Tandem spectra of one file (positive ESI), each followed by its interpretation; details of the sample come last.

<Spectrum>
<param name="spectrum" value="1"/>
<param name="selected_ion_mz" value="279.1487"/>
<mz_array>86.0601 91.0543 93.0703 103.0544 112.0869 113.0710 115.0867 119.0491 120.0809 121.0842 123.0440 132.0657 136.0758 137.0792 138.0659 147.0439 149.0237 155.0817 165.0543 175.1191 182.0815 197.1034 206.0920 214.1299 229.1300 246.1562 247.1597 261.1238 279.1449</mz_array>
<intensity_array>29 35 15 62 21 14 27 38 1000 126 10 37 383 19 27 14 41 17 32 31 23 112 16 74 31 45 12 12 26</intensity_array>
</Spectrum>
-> C18H19N2O+; most likely C18H18N2O as [M+H]+. No structure assigned. tR 66 s.
Peak assignments: 103.0544 C8H7+; 120.0809 C8H10N+; 136.0758 C8H10NO+

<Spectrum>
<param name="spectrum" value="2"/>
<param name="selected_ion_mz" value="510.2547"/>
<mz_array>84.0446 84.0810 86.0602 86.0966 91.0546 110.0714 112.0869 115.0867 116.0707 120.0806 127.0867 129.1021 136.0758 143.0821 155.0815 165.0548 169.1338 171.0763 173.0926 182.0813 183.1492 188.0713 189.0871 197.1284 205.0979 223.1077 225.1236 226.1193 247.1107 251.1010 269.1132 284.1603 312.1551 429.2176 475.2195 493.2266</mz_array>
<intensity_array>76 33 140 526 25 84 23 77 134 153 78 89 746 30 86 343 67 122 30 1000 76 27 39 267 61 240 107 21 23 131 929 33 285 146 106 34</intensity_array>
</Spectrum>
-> Candidate ion formulas, none certain: C23H36N5O8+, score 0.14. Losses from the precursor: H2O + NH3 to 475.2195. Low-mass fragments fit 171.0763 C7H11N2O3+, 169.1338 C9H17N2O+, 136.0758 C8H10NO+, 127.0867 C6H11N2O+, 120.0806 C8H10N+, 116.0707 C5H10NO2+, 115.0867 C5H11N2O+, 110.0714 C5H8N3+, 86.0966 C5H12N+, 86.0602 C4H8NO+, 84.0446 C4H6NO+. tR 134 s.

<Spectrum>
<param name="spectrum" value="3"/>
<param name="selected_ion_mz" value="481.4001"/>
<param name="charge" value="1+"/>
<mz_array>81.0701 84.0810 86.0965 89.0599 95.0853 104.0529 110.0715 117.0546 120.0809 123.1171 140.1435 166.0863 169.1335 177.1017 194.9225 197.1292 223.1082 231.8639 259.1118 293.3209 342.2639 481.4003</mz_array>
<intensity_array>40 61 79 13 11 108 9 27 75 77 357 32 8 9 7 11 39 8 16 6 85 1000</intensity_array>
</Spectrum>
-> [M+H]+ of C28H52N2O4, probably Bis(2,2,6,6-tetramethyl-4-piperidyl)sebacate, CC1(C)CC(OC(=O)CCCCCCCCC(=O)OC2CC(C)(C)NC(C)(C)C2)CC(C)(C)N1. Class: Fatty Acyls. tR 174 s.
Ranked candidates for C28H52N2O4 [M+H]+: Bis(2,2,6,6-tetramethyl-4-piperidyl)sebacate, CC1(C)CC(OC(=O)CCCCCCCCC(=O)OC2CC(C)(C)NC(C)(C)C2)CC(C)(C)N1, p=76%; not listed, p=24%
Peak assignments: 81.0701 C6H9+; 84.0810 C5H10N+ tetrahydropyridinium (piperidine type); 86.0965 C5H12N+; 117.0546 C5H9O3+; 120.0809 C8H10N+; 123.1171 C9H15+; 140.1435 C9H18N+ (*C1CC(C)(C)NC(C)(C)C1); 166.0863 C9H12NO2+; 223.1082 C11H15N2O3+; 342.2639 C19H36NO4+ (*OC(=O)CCCCCCCCC(=O)OC1CC(C)(C)NC(C)(C)C1); 481.4003 C28H53N2O4+ (precursor)

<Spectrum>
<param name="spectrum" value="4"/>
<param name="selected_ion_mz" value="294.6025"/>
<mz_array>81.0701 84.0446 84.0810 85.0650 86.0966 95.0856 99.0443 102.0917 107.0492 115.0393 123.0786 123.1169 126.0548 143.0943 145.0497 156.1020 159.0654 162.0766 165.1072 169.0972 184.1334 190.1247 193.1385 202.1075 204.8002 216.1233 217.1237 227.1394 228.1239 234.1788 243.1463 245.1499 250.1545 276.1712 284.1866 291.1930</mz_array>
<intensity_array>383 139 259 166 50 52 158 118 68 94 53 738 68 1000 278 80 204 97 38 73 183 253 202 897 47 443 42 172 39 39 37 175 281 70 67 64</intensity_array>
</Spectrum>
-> Low-mass fragments fit 86.0966 C5H12N+, 85.0650 C5H9O+, 84.0810 C5H10N+, 84.0446 C4H6NO+, 81.0701 C6H9+. tR 127 s.

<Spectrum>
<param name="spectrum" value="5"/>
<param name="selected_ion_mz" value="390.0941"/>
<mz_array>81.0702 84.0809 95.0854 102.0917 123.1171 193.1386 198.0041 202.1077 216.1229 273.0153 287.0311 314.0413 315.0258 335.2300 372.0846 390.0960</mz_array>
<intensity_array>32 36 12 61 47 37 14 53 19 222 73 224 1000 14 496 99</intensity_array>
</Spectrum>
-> Candidate ion formulas, none certain: C17H16N3O8+, score 0.38; C20H17NNaO6+, score 0.27; C17H21KNO7+, score 0.18. Losses from the precursor: H2O to 372.0846. Low-mass fragments fit 102.0917 C5H12NO+. tR 224 s.

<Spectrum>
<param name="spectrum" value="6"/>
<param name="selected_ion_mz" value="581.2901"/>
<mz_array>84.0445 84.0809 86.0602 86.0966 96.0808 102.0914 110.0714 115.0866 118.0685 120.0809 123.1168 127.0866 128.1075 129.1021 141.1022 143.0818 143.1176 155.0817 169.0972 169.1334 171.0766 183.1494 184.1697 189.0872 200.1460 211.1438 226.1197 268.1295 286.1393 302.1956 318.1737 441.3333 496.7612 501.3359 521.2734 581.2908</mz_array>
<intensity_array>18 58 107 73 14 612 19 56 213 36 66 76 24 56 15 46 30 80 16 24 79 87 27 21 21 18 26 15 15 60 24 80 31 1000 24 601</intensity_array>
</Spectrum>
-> Losses from the precursor: SO3 to 501.3359. Low-mass fragments fit 171.0766 C7H11N2O3+, 155.0817 C7H11N2O2+, 127.0866 C6H11N2O+, 123.1168 C9H15+, 115.0866 C5H11N2O+, 102.0914 C5H12NO+, 86.0966 C5H12N+, 86.0602 C4H8NO+, 84.0809 C5H10N+. tR 112 s.

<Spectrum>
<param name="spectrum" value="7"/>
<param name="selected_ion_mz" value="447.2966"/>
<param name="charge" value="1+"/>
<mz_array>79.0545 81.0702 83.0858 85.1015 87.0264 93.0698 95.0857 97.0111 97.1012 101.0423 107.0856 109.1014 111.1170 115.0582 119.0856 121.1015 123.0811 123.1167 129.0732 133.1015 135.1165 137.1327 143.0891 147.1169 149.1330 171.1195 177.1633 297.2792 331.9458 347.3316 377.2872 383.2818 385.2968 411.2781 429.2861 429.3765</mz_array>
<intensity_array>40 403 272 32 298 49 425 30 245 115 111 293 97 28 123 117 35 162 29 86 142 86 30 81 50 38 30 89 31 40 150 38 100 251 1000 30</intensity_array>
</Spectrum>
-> Candidate ion formulas, none certain: C23H43O8+, score 0.66. Top candidate: [M+H]+ of C23H42O8. If C23H43O8+: assigned ions: 429.2861 C23H41O7+, 385.2968 C22H41O5+, 297.2792 C19H37O2+, 149.1330 C11H17+, 147.1169 C11H15+, 137.1327 C10H17+, 135.1165 C10H15+, 133.1015 C10H13+, 123.1167 C9H15+, 121.1015 C9H13+, 119.0856 C9H11+, 111.1170 C8H15+, 109.1014 C8H13+, 107.0856 C8H11+, 97.1012 C7H13+, 95.0857 C7H11+, 93.0698 C7H9+, 83.0858 C6H11+, 81.0702 C6H9+. Losses from the precursor: H2O to 429.2861. tR 410 s.

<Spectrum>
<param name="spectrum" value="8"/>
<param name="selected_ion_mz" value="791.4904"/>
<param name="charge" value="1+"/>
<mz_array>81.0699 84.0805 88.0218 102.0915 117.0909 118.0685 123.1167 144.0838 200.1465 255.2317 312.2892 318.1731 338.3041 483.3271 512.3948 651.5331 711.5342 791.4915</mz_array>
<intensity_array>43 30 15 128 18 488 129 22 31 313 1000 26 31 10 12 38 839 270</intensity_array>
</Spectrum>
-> Losses from the precursor: SO3 to 711.5342. Low-mass fragments fit 123.1167 C9H15+, 102.0915 C5H12NO+. tR 309 s.

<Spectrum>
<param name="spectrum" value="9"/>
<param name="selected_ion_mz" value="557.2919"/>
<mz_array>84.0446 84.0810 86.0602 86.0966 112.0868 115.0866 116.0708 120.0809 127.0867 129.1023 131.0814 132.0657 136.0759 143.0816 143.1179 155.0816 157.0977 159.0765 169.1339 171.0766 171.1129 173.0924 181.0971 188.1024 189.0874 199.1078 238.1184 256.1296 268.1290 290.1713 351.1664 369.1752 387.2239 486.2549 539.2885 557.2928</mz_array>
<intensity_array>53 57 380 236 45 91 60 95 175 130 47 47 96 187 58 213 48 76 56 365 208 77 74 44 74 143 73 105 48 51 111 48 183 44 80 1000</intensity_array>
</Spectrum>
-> C24H41N6O9+; most likely C24H40N6O9 as [M+H]+. No structure assigned. tR 108 s.
Peak assignments: 84.0446 C4H6NO+; 84.0810 C5H10N+; 86.0602 C4H8NO+; 86.0966 C5H12N+; 112.0868 C5H10N3+; 115.0866 C5H11N2O+; 116.0708 C5H10NO2+; 120.0809 C8H10N+; 127.0867 C6H11N2O+; 129.1023 C6H13N2O+; 131.0814 C5H11N2O2+; 132.0657 C5H10NO3+; 136.0759 C8H10NO+; 143.0816 C6H11N2O2+; 143.1179 C7H15N2O+; 155.0816 C7H11N2O2+; 157.0977 C7H13N2O2+; 159.0765 C6H11N2O3+; 169.1339 C9H17N2O+; 171.0766 C7H11N2O3+; 171.1129 C8H15N2O2+; 173.0924 C7H13N2O3+; 181.0971 C9H13N2O2+; 188.1024 C7H14N3O3+; 189.0874 C7H13N2O4+; 199.1078 C9H15N2O3+; 238.1184 C11H16N3O3+; 256.1296 C11H18N3O4+; 268.1290 C12H18N3O4+; 290.1713 C12H24N3O5+; 387.2239 C17H31N4O6+; 486.2549 C21H36N5O8+ (loss of C3H5NO); 557.2928 C24H41N6O9+ (precursor)

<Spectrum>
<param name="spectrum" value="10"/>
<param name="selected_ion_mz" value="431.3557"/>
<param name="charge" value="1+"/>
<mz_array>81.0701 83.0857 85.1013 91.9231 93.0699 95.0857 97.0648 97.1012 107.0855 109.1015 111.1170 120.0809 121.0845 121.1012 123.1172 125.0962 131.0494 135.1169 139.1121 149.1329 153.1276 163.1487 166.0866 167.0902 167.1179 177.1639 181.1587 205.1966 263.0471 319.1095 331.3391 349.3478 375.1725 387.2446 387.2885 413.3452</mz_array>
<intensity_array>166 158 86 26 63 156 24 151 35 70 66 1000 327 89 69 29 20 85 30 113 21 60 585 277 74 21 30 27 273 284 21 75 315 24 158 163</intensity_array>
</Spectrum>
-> Losses from the precursor: H2O to 413.3452. Low-mass fragments fit 163.1487 C12H19+, 149.1329 C11H17+, 135.1169 C10H15+, 123.1172 C9H15+, 121.1012 C9H13+, 120.0809 C8H10N+, 111.1170 C8H15+, 109.1015 C8H13+, 97.1012 C7H13+, 95.0857 C7H11+, 93.0699 C7H9+, 85.1013 C6H13+, 83.0857 C6H11+, 81.0701 C6H9+. tR 399 s.

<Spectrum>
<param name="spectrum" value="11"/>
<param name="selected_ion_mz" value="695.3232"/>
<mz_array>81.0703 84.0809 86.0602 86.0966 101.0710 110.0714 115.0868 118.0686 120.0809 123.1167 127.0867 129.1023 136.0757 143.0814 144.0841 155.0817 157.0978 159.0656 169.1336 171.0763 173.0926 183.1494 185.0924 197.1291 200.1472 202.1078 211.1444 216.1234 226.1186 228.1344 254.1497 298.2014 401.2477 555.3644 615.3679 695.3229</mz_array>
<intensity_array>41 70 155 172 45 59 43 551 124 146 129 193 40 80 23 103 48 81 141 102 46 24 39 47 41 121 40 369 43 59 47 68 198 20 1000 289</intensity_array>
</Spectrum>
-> Losses from the precursor: SO3 to 615.3679. Low-mass fragments fit 171.0763 C7H11N2O3+, 155.0817 C7H11N2O2+, 143.0814 C6H11N2O2+, 129.1023 C6H13N2O+, 127.0867 C6H11N2O+, 123.1167 C9H15+, 120.0809 C8H10N+, 110.0714 C5H8N3+, 86.0966 C5H12N+, 86.0602 C4H8NO+, 84.0809 C5H10N+. tR 141 s.

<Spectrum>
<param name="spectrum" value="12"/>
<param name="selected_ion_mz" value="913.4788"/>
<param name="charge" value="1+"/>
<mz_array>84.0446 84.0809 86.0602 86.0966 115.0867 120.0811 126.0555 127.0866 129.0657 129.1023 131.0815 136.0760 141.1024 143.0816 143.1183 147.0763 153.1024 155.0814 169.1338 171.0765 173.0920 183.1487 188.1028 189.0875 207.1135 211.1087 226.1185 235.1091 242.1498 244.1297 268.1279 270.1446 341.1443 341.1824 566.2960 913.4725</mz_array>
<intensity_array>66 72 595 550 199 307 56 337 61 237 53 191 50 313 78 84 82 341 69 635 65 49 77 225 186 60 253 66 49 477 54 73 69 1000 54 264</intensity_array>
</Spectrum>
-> Low-mass fragments fit 173.0920 C7H13N2O3+, 171.0765 C7H11N2O3+, 169.1338 C9H17N2O+, 153.1024 C8H13N2O+, 147.0763 C5H11N2O3+, 143.1183 C7H15N2O+, 143.0816 C6H11N2O2+, 136.0760 C8H10NO+, 131.0815 C5H11N2O2+, 129.1023 C6H13N2O+, 129.0657 C5H9N2O2+, 127.0866 C6H11N2O+, 126.0555 C6H8NO2+, 120.0811 C8H10N+, 115.0867 C5H11N2O+, 86.0966 C5H12N+, 86.0602 C4H8NO+, 84.0809 C5H10N+, 84.0446 C4H6NO+. tR 145 s.

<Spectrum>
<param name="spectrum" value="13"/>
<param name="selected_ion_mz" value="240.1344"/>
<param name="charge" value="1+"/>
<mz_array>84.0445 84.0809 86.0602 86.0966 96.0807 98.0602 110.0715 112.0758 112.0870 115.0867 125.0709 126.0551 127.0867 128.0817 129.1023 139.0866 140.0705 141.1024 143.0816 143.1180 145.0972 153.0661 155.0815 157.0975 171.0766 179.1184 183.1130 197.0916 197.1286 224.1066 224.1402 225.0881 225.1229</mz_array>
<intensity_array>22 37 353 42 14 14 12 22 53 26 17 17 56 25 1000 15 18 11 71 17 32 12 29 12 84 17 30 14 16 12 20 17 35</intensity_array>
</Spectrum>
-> Composition C11H18N3O3+; not identified further. This scan alone may not settle the call. tR 27 s.
Peak assignments: 86.0602 C4H8NO+; 86.0966 C5H12N+; 112.0870 C5H10N3+; 127.0867 C6H11N2O+; 129.1023 C6H13N2O+; 143.0816 C6H11N2O2+ (loss of C5H7NO); 171.0766 C7H11N2O3+ (loss of C4H7N)

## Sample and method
Species: Homo sapiens
Instrument: Q Exactive
Clinical group: no disease reported
Extract: methanol-water (1:1)
Method: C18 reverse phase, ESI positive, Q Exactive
Material: tooth powder
Dataset: phase2 1000 teeth
Keywords: Teeth, Stains
